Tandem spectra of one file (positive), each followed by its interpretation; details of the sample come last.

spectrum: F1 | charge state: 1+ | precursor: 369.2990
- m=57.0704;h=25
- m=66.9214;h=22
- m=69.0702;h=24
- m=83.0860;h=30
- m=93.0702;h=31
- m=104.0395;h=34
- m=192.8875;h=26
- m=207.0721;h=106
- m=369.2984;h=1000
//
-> Low-mass fragments fit 93.0702 C7H9+, 83.0860 C6H11+, 69.0702 C5H9+, 57.0704 C4H9+. No confident formula. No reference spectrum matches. Retention time: 7.9 min.

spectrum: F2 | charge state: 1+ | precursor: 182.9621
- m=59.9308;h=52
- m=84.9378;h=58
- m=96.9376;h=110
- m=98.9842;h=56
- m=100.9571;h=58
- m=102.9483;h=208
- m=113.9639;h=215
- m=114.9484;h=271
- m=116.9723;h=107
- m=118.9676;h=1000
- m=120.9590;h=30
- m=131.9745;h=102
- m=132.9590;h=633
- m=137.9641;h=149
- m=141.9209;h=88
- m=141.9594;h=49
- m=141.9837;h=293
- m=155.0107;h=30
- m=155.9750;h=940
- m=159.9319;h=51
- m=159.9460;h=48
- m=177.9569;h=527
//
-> Likely inorganic or metal-containing ion. Retention time: 8.0 min.

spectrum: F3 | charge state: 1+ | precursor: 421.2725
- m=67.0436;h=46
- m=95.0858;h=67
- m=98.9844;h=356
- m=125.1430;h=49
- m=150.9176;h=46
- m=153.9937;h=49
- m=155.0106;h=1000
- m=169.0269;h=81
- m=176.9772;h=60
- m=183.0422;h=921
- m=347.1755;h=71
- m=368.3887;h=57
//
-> Best ion formula, uncertain: C21H42O6P+. Retention time: 8.0 min.
Fragment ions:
95.0858 = C7H11+
98.9844 = H4O4P+
155.0106 = C3H8O5P+
169.0269 = C4H10O5P+
183.0422 = C5H12O5P+

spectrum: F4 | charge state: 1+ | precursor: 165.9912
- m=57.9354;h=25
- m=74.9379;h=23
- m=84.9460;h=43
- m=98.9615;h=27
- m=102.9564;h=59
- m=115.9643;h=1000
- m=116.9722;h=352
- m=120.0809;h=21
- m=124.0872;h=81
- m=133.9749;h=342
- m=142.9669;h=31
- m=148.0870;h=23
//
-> Likely inorganic or metal-containing ion. Retention time: 8.0 min.

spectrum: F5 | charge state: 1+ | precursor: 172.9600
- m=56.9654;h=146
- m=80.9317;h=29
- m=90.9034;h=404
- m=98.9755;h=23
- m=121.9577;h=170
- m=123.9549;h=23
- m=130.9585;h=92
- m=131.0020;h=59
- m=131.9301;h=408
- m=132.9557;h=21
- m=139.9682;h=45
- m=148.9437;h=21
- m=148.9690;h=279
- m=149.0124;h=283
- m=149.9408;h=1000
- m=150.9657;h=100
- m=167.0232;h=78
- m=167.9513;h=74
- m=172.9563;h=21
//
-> Likely inorganic or metal-containing ion. Retention time: 8.0 min.

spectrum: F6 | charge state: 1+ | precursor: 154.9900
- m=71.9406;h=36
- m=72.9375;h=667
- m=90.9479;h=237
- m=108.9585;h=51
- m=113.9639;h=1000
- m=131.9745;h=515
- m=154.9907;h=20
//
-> Likely inorganic or metal-containing ion. Retention time: 8.1 min.

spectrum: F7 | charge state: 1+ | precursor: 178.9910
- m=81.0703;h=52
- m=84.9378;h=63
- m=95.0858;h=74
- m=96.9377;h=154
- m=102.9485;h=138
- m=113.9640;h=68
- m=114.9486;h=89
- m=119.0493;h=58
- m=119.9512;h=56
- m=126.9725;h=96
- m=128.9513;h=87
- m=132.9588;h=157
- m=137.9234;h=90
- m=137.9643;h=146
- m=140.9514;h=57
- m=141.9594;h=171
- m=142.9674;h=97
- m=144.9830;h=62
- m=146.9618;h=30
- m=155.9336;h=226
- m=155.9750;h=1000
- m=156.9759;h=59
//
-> Likely inorganic or metal-containing ion. Retention time: 8.1 min.

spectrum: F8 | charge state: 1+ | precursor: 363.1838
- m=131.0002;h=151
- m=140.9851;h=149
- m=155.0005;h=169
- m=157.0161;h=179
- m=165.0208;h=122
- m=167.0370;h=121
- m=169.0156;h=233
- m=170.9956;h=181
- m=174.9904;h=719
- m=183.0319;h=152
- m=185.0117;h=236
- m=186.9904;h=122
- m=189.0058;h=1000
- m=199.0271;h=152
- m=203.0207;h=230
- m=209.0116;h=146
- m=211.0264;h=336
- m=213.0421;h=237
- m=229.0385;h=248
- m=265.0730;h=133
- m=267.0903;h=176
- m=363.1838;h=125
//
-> Likely metal adduct ion. Retention time: 8.1 min.

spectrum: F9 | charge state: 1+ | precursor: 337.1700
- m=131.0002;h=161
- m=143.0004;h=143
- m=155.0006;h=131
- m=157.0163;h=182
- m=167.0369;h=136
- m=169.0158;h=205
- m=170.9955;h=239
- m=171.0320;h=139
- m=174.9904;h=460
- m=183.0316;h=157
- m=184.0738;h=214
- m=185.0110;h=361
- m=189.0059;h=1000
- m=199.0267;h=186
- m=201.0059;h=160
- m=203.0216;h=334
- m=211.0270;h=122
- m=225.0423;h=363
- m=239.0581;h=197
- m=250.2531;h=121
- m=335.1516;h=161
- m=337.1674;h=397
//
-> Reads as nickel adduct ion (NiC15H35O2S+). Retention time: 8.1 min.

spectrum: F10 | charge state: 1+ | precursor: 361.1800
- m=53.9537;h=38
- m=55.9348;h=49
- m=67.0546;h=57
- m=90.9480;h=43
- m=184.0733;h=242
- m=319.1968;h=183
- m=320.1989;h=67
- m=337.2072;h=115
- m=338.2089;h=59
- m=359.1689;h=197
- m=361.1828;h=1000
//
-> Reads as iron adduct ion (FeC18H31N3O+). A better scan would help confirm this. Retention time: 8.1 min.

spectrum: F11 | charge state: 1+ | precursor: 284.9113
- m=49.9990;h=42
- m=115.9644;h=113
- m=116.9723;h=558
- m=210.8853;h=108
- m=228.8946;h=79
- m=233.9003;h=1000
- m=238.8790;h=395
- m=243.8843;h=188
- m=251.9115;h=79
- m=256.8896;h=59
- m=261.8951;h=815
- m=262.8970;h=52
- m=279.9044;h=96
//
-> Likely inorganic or metal-containing ion. Retention time: 8.2 min.

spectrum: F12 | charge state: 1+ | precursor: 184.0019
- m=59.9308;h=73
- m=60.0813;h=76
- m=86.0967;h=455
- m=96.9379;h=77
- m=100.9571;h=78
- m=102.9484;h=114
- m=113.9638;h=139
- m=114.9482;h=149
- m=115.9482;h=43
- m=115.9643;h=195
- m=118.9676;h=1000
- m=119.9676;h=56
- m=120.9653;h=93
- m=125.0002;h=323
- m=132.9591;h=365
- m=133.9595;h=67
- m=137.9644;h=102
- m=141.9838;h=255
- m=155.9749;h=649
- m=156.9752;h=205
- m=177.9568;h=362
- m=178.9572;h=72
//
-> Likely inorganic or metal-containing ion. Retention time: 8.2 min.

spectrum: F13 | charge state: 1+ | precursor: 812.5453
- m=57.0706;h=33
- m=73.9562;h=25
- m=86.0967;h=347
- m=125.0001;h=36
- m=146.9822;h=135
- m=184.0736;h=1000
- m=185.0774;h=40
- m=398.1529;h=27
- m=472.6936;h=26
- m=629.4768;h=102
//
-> Likely formula C44H78NO10P ([M+H]+, ion C44H79NO10P+). Likely class: Glycerophospholipids. Retention time: 8.2 min.
Fragment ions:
86.0967 = C5H12N+
184.0736 = C5H15NO4P+

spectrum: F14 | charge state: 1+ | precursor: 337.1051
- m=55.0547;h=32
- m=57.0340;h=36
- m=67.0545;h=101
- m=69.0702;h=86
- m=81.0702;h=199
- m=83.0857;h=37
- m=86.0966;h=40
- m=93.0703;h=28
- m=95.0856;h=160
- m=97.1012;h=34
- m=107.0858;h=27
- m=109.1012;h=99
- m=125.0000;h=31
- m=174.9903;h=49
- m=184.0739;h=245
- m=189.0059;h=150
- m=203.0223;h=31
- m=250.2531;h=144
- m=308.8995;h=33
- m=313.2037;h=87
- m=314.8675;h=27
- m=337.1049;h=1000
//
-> Low-mass fragments fit 109.1012 C8H13+, 107.0858 C8H11+, 97.1012 C7H13+, 95.0856 C7H11+, 93.0703 C7H9+, 86.0966 C5H12N+, 83.0857 C6H11+, 81.0702 C6H9+, 69.0702 C5H9+, 67.0545 C5H7+, 57.0340 C3H5O+, 55.0547 C4H7+. No confident formula. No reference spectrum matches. Retention time: 8.2 min.

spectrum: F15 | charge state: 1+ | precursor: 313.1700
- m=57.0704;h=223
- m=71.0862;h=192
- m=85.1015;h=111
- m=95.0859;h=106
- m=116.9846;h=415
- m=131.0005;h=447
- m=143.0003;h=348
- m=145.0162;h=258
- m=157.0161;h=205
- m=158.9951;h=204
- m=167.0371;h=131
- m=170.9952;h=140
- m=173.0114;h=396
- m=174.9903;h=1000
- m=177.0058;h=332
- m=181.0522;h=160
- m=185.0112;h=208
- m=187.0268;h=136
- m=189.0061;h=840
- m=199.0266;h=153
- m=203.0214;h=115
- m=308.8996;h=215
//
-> Low-mass fragments fit 95.0859 C7H11+, 85.1015 C6H13+, 71.0862 C5H11+, 57.0704 C4H9+. No confident formula. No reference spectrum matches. Retention time: 8.2 min.

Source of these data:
Species: Mus musculus
Instrument: Q Exactive
Material: ileum
Method: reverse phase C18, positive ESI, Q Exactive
Extract: methanol-water (1:1)
Data set: ABX 3D Mouse Plates 1-16
Keywords: 3DMouse
Accession: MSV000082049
